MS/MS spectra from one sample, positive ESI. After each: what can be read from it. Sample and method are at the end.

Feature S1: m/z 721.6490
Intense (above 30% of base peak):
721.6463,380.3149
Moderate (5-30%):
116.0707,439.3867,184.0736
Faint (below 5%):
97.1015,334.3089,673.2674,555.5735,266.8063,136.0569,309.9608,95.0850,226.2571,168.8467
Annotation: Small ions: 116.0707 C5H10NO2+, 97.1015 C7H13+, 95.0850 C7H11+. No confident formula. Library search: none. RT 511 s.

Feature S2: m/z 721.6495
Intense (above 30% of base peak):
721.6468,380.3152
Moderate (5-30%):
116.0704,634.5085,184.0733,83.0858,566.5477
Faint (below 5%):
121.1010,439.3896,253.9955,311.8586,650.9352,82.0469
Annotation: Small ions: 121.1010 C9H13+, 116.0704 C5H10NO2+, 83.0858 C6H11+. No confident formula. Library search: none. RT 527 s.

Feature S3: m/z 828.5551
Intense (above 30% of base peak):
184.0732,645.4847,146.9815 [C2H5NaO4P+],86.0964 [C5H12N+]
Moderate (5-30%):
769.4796 [C43H71NaO8P+ (loss of C3H9N)],828.5477 [C46H80NNaO8P+ (precursor)],95.0857 [C7H11+],810.5551
Faint (below 5%):
79.0544 [C6H7+],610.9286,619.5013,228.0827,501.9524
Annotation: Best ion formula, uncertain: C46H80NNaO8P+. Class: Glycerophospholipids. RT 507 s.

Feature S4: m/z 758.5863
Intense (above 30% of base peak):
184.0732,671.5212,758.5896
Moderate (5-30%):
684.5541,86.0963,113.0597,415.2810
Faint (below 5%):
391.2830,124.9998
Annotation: Small ions: 113.0597 C6H9O2+, 86.0963 C5H12N+. No confident formula. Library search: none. RT 513 s.

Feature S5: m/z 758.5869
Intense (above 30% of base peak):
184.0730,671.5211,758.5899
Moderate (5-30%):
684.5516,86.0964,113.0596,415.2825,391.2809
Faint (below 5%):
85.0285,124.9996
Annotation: Small ions: 113.0596 C6H9O2+, 86.0964 C5H12N+. No confident formula. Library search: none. RT 508 s.

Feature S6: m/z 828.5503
Intense (above 30% of base peak):
645.4847,146.9816 [C2H5NaO4P+],86.0965 [C5H12N+],769.4788 [C43H71NaO8P+ (loss of C3H9N)],828.5468 [C46H80NNaO8P+ (precursor)]
Moderate (5-30%):
184.0736,623.5045 [C41H67O4+],339.2897 [C21H39O3+],568.5286 [C35H70NO4+],95.0858 [C7H11+],487.2218 [C25H37NaO6P+],93.0699 [C7H9+],91.0544 [C7H7+]
Faint (below 5%):
121.1011 [C9H13+],117.0698 [C9H9+],131.0854 [C10H11+],81.0701 [C6H9+],83.0857 [C6H11+]
Annotation: Ion C46H80NNaO8P+, likely [M+Na]+ of C46H80NO8P; structure open. Class: Glycerophospholipids. RT 527 s.

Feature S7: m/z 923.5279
Intense (above 30% of base peak):
645.2302 [C35H34N4NaO7+],551.2037
Moderate (5-30%):
923.5305 [C55H72N4NaO7+ (precursor)],595.1978 [C36H30NNaO6+•],627.2194 [C35H32N4NaO6+],601.2399 [C34H34N4NaO5+],465.5263,569.2162,566.9330
Faint (below 5%):
247.9561,174.9197,78.8691
Annotation: Ion C55H72N4NaO7+, likely [M+Na]+ of C55H72N4O7; structure open. Another ion of the same compound would help confirm this. RT 527 s.

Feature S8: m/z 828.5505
Intense (above 30% of base peak):
645.4846,146.9816 [C2H5NaO4P+],86.0964 [C5H12N+],769.4773 [C43H71NaO8P+ (loss of C3H9N)]
Moderate (5-30%):
828.5496 [C46H80NNaO8P+ (precursor)],95.0856 [C7H11+],184.0730,81.0698 [C6H9+],339.2889 [C21H39O3+]
Faint (below 5%):
487.2210 [C25H37NaO6P+],623.5004,79.0545 [C6H7+],93.0697 [C7H9+]
Annotation: Ion C46H80NNaO8P+, likely [M+Na]+ of C46H80NO8P; structure open. Class: Glycerophospholipids. RT 516 s.

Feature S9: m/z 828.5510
Intense (above 30% of base peak):
146.9815 [C2H5NaO4P+],645.4840,86.0965 [C5H12N+],769.4761 [C43H71NaO8P+ (loss of C3H9N)],184.0731
Moderate (5-30%):
828.5488 [C46H80NNaO8P+ (precursor)],95.0855 [C7H11+],105.0697 [C8H9+],117.0697 [C9H9+],623.4985,107.0855 [C8H11+],93.0703 [C7H9+],91.0543 [C7H7+]
Faint (below 5%):
135.1159 [C10H15+],480.3753,81.0699 [C6H9+],121.1011 [C9H13+],125.0001,643.3537
Annotation: Ion C46H80NNaO8P+, likely [M+Na]+ of C46H80NO8P; structure open. Class: Glycerophospholipids. RT 511 s.

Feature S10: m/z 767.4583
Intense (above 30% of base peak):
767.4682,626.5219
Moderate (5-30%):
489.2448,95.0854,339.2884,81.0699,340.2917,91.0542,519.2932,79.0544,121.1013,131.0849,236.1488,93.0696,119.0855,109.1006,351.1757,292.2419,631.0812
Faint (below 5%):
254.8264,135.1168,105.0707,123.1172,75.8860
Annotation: Small ions: 135.1168 C10H15+, 131.0849 C10H11+, 123.1172 C9H15+, 121.1013 C9H13+, 119.0855 C9H11+, 109.1006 C8H13+, 95.0854 C7H11+, 93.0696 C7H9+, 91.0542 C7H7+, 81.0699 C6H9+, 79.0544 C6H7+. No confident formula. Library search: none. RT 531 s.

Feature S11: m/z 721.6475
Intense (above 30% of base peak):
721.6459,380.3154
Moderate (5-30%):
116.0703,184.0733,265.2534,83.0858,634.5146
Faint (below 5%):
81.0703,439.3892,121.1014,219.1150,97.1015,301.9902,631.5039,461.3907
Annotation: Small ions: 121.1014 C9H13+, 116.0703 C5H10NO2+, 97.1015 C7H13+, 83.0858 C6H11+, 81.0703 C6H9+. Formula candidates: C44H85N2O5+ 0.10. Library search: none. RT 519 s.

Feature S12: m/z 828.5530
Intense (above 30% of base peak):
184.0732,645.4836,86.0964 [C5H12N+],146.9816 [C2H5NaO4P+]
Moderate (5-30%):
769.4818,828.5503 [C46H80NNaO8P+ (precursor)],339.2906 [C21H39O3+],788.9352
Faint (below 5%):
623.5016,550.8475,124.9997,81.0699 [C6H9+],163.0814
Annotation: Best ion formula, uncertain: C46H80NNaO8P+. Class: Glycerophospholipids. RT 508 s.

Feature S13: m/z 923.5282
Intense (above 30% of base peak):
551.2050,645.2308 [C35H34N4NaO7+],923.5314 [C55H72N4NaO7+ (precursor)]
Moderate (5-30%):
595.1941 [C34H28N4NaO5+],627.2215 [C35H32N4NaO6+],569.2148 [C33H30N4NaO4+],601.2420,791.3154,371.9008,216.1323 [C7H19N3NaO3+]
Faint (below 5%):
84.0319
Annotation: Best ion formula, uncertain: C55H72N4NaO7+. Another ion of the same compound would help confirm this. RT 532 s.

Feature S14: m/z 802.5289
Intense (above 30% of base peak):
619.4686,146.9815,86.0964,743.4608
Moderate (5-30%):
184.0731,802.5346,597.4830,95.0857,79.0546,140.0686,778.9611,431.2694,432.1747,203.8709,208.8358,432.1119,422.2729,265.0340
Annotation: Tentatively the lipid PC 38:9 (C46H74NO8P, [M+H]+). What was isolated is the M+2 isotope of that ion. RT 513 s.

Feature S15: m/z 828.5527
Intense (above 30% of base peak):
184.0730,146.9815 [C2H5NaO4P+],645.4843,86.0965 [C5H12N+]
Moderate (5-30%):
769.4803 [C43H71NaO8P+ (loss of C3H9N)],828.5455 [C46H80NNaO8P+ (precursor)],91.0542 [C7H7+],81.0699 [C6H9+],95.0852 [C7H11+],109.1016 [C8H13+],158.9489,403.2090
Faint (below 5%):
83.9087
Annotation: Best ion formula, uncertain: C46H80NNaO8P+. Class: Glycerophospholipids. RT 507 s.

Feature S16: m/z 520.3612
Intense (above 30% of base peak):
433.2924 [C24H42NaO5+ (loss of C4H9NO)],520.3608 [C28H51NNaO6+ (precursor)]
Moderate (5-30%):
417.2976 [C24H42NaO4+]
Annotation: Best ion formula, uncertain: C28H51NNaO6+. A better scan would help confirm this. RT 295 s.

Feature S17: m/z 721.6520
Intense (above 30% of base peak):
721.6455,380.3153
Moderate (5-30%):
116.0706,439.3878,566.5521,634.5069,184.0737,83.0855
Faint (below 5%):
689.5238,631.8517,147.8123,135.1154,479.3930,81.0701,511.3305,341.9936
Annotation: Small ions: 116.0706 C5H10NO2+, 83.0855 C6H11+, 81.0701 C6H9+. No confident formula. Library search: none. RT 524 s.

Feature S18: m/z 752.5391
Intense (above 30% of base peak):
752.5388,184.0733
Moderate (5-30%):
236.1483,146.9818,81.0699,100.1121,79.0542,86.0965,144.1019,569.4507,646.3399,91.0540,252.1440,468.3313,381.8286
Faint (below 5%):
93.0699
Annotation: Small ions: 144.1019 C7H14NO2+, 100.1121 C6H14N+, 93.0699 C7H9+, 91.0540 C7H7+, 86.0965 C5H12N+, 81.0699 C6H9+, 79.0542 C6H7+. No confident formula. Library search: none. RT 518 s.

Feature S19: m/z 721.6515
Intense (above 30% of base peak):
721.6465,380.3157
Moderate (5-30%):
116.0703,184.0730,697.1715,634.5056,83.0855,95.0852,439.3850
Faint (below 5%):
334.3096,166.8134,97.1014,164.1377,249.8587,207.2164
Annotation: Small ions: 116.0703 C5H10NO2+, 97.1014 C7H13+, 95.0852 C7H11+, 83.0855 C6H11+. No confident formula. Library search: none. RT 518 s.

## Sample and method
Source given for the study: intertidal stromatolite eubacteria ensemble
Mass spectrometer: Q Exactive
Study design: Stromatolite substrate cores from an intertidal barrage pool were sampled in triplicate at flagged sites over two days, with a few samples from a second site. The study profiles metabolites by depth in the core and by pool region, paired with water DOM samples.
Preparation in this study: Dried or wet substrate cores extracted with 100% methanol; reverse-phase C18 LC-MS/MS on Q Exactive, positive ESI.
Time: day 1
Core depth: bottom
Material: stromatolite substrate core
Extract: methanol (100%)
Setting: Inflow of pool
Method: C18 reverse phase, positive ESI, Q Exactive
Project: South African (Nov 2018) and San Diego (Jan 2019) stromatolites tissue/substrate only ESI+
